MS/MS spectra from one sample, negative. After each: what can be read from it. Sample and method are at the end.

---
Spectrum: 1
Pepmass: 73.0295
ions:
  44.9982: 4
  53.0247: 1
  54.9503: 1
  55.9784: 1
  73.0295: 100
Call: Composition C3H5O2-; not identified further. RT 290 s. Collision energy 77.
Structure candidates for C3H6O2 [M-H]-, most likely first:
0.28 propionate, CCC(=O)O
0.72 other
Peak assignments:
44.9982 = CHO2- (loss of C2H4)
73.0295 = C3H5O2- precursor

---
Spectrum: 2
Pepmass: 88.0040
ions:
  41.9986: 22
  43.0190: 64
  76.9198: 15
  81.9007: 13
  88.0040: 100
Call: Composition C2H2NO3-; not identified further. RT 290 s. Collision energy 77.

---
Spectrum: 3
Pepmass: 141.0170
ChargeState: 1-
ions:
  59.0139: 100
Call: Likely formula C4H8O4 ([M+Na-2H]-, ion C4H6NaO4-). Another ion of the same compound would help confirm this. RT 290 s. Collision energy 77.
Peak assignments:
59.0139 = C2H3O2- (loss of C2H3NaO2)

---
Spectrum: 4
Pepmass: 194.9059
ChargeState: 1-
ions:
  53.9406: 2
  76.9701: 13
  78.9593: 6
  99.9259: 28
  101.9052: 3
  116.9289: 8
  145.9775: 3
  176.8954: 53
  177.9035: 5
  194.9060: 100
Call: Likely inorganic or metal-containing ion. RT 291 s. Collision energy 77.

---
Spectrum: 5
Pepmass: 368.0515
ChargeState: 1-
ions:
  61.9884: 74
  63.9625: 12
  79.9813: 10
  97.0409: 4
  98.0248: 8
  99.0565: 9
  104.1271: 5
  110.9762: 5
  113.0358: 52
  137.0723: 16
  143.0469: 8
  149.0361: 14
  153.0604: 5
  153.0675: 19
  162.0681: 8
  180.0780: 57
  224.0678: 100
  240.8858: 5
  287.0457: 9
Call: Formula candidates: C15H12F2N3O4S- 0.79. Under C15H12F2N3O4S-: assigned ions: 224.0678 C9H10N3O4-, 180.0780 C8H10N3O2-, 113.0358 C4H5N2O2-, 110.9762 CH3O4S-, 99.0565 C4H7N2O-, 98.0248 C4H4NO2-. RT 291 s. Collision energy 77.

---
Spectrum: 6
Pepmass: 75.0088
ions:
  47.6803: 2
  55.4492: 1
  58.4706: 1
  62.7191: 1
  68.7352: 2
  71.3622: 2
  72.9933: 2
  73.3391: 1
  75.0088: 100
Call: Composition C2H3O3-; not identified further. This scan alone may not settle the call. RT 291 s. Collision energy 77.

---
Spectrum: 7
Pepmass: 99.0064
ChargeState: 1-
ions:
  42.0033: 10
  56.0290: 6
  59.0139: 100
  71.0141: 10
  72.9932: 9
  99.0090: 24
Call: Fragments with one fitting formula: 59.0139 C2H3O2-. RT 292 s. Collision energy 77.

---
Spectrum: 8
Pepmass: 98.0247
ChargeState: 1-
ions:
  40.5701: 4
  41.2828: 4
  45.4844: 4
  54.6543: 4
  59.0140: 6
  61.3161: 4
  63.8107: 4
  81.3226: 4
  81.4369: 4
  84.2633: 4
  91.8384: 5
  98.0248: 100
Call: Composition C4H4NO2-; not identified further. This scan alone may not settle the call. RT 293 s. Collision energy 77.

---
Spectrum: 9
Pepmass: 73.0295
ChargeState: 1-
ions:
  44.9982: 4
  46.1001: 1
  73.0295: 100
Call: Composition C3H5O2-; not identified further. This scan alone may not settle the call. RT 295 s. Collision energy 77.
Structure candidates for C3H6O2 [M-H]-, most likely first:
0.09 Hydroxyacetone, CC(=O)CO
0.03 Methyl acetate, COC(C)=O
0.88 other
Peak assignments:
44.9982 = CHO2- (loss of C2H4)
73.0295 = C3H5O2- precursor

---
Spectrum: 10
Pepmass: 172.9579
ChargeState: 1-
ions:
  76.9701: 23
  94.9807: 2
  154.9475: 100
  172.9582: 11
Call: Likely inorganic or metal-containing ion. RT 295 s. Collision energy 77.

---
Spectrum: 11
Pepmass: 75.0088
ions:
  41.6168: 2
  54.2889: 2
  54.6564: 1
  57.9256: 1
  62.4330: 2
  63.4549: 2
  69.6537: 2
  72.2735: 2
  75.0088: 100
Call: Composition C2H3O3-; not identified further. This scan alone may not settle the call. RT 297 s. Collision energy 77.

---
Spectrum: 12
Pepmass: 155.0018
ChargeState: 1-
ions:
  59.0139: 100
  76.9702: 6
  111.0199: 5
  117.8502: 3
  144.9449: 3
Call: Ion formula probably C3H7O5S-. This scan alone may not settle the call. RT 297 s. Collision energy 77.
Peak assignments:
59.0139 = C2H3O2- (loss of CH4O3S)
76.9702 = CHO2S- (loss of C2H6O3)

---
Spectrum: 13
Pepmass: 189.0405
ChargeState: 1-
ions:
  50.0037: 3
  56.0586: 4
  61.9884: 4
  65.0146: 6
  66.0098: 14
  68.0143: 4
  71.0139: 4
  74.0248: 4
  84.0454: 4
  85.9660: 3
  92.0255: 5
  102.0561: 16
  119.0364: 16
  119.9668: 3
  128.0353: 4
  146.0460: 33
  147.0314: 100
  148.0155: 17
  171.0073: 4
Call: Ion formula probably C7H9O6-. The spectrum may be mixed. RT 297 s. Collision energy 77.

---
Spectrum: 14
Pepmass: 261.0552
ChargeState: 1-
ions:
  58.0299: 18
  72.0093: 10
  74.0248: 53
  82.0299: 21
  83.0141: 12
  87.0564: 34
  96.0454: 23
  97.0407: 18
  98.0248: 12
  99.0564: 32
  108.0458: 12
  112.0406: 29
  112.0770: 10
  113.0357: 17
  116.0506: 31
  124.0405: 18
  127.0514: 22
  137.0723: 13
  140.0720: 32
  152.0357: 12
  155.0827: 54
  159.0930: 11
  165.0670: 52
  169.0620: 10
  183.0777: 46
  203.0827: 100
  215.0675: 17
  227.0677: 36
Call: Likely formula C9H14N2O5S ([M-H]-, ion C9H13N2O5S-). RT 298 s. Collision energy 77.
Structure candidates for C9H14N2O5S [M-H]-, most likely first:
0.18 O=CCCC(=O)NC(CS)C(=O)NCC(=O)O (in silico)
0.82 other
Peak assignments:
58.0299 = C2H4NO-
72.0093 = C2H2NO2-
74.0248 = C2H4NO2-
82.0299 = C4H4NO-
83.0141 = C4H3O2-
87.0564 = C3H7N2O-
96.0454 = C5H6NO-
97.0407 = C4H5N2O-
98.0248 = C4H4NO2-
99.0564 = C4H7N2O-
108.0458 = C6H6NO-
112.0406 = C5H6NO2-
112.0770 = C6H10NO-
113.0357 = C4H5N2O2-
116.0506 = C8H6N-
124.0405 = C6H6NO2-
127.0514 = C5H7N2O2-
137.0723 = C7H9N2O-
140.0720 = C7H10NO2-
152.0357 = C7H6NO3-
155.0827 = C7H11N2O2-
165.0670 = C8H9N2O2- (loss of CH4O3S)
169.0620 = C7H9N2O3- (loss of C2H4O2S)
183.0777 = C8H11N2O3- (loss of CH2O2S)
215.0675 = C8H11N2O5- (loss of CH2S)
227.0677 = C9H11N2O5- (loss of H2S)

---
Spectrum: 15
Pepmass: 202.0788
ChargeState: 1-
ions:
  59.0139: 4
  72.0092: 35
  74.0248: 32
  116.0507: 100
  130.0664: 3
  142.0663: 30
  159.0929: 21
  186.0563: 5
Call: Unassigned. RT 299 s. Collision energy 77.

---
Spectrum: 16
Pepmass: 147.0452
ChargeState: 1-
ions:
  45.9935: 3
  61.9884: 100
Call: Ion formula probably C9H7O2-. Some main peaks are unassigned, so the spectrum may be mixed. The spectrum may be mixed. RT 299 s. Collision energy 77.

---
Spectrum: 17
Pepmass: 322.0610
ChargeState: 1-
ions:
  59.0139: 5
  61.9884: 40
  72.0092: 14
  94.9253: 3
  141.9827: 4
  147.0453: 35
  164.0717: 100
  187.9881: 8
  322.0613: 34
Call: Fragments with one fitting formula: 72.0092 C2H2NO2-, 59.0139 C2H3O2-. Formula candidates: C13H18Cl2NO4- 0.14; C12H18ClNO5P- 0.09. RT 299 s. Collision energy 77.

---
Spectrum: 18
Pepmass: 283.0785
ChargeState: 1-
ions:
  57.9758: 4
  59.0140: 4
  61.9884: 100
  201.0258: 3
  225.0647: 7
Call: Formula candidates: C8H15N2O9- 0.68. RT 300 s. Collision energy 77.

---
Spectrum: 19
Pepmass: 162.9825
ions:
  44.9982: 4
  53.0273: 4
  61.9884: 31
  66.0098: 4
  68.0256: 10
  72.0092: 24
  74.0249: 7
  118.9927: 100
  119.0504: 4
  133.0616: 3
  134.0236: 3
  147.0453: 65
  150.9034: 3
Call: Ion formula probably C3F5O2-. Some main peaks are unassigned, so the spectrum may be mixed. RT 300 s. Collision energy 77.

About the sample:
Sample origin: Mus musculus
Instrument: Thermo orbitrap exploris 240
Preparation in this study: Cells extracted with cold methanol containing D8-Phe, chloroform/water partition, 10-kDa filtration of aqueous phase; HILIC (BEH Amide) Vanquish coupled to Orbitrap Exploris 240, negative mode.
Genotype: MBC knockout
Material: differentiated brown adipocytes
Time: 2 h
Treatment: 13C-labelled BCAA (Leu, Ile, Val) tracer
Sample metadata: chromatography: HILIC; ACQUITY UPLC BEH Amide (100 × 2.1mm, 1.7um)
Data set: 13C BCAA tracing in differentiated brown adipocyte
